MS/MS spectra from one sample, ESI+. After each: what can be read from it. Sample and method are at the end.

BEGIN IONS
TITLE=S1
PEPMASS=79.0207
79.0211 54 precursor
69.4854 2
65.4784 2
64.9691 1
63.9972 100
62.9900 3
62.0180 7
61.0103 10 C2H5S+ (H2O lost)
48.9737 3
46.9941 2
END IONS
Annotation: Likely Dimethyl sulfoxide, C[S+](C)[O-] (C2H6OS, [M+H]+). (p = 0.78). It comes off at 27.8 min.
Possible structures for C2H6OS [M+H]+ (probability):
  Dimethyl sulfoxide, C[S+](C)[O-], p=0.78
  not listed, p=0.22

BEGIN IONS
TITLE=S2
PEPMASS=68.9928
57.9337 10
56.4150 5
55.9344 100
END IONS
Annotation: Reads as inorganic or metal-containing ion. This scan alone may not settle the call. (p = 0.78). It comes off at 27.9 min.

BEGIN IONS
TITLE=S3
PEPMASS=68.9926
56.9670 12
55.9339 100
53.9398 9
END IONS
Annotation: Reads as inorganic or metal-containing ion. This scan alone may not settle the call. (p = 0.78). It comes off at 27.9 min.

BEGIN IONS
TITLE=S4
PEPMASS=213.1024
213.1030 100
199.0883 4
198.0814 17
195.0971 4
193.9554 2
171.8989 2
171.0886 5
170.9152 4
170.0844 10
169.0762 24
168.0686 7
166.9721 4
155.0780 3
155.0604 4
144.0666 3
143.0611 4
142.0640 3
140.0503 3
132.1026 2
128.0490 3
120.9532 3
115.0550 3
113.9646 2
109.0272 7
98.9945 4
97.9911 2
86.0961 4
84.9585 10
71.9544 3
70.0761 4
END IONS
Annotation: Ion C13H13N2O+, likely [M+H]+ of C13H12N2O; structure open. It comes off at 27.9 min.

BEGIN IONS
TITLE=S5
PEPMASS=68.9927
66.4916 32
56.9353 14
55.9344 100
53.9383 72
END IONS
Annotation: Reads as inorganic or metal-containing ion. (p = 0.80). It comes off at 27.9 min.

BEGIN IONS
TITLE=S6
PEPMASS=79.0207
79.0207 53 precursor
63.9972 100
62.9898 4 CH3OS+ (CH4 lost)
62.0176 5
61.0103 12 C2H5S+ (H2O lost)
48.9735 2
46.9943 3
END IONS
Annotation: Likely Dimethyl sulfoxide, C[S+](C)[O-] (C2H6OS, [M+H]+). (p = 0.78). It comes off at 28.0 min.
Possible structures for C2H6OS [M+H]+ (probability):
  Dimethyl sulfoxide, C[S+](C)[O-], p=0.78
  not listed, p=0.22

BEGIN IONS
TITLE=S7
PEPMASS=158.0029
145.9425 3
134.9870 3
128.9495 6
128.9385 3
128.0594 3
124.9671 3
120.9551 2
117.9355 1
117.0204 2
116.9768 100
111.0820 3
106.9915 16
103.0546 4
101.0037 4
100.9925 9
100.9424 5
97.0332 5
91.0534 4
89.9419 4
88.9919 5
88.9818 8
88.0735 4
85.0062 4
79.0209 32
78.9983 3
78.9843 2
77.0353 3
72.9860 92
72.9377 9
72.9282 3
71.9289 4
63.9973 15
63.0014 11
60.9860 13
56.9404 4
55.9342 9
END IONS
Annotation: Reads as inorganic or metal-containing ion. (p = 0.80). It comes off at 28.0 min.

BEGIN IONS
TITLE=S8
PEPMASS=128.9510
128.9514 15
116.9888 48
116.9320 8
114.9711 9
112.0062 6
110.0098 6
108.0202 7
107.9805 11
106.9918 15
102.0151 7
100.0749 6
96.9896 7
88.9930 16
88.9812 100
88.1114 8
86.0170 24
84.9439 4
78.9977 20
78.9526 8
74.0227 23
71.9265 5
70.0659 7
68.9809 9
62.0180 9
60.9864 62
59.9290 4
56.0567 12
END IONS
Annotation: Reads as inorganic or metal-containing ion. (p = 0.80). It comes off at 28.1 min.

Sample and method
Organism: Pseudomonas aeruginosa
MS platform: timsTOF Pro
Preparation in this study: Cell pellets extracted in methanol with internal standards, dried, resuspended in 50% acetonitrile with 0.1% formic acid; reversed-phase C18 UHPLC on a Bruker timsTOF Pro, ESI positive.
Time: grown to OD600 about 2
Medium: LB medium
Method: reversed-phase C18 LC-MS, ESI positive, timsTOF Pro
Material: bacterial cell pellet
Strain: isolate F2165
Extract: methanol
Data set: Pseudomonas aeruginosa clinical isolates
Tags: Pseudomonas aeruginosa
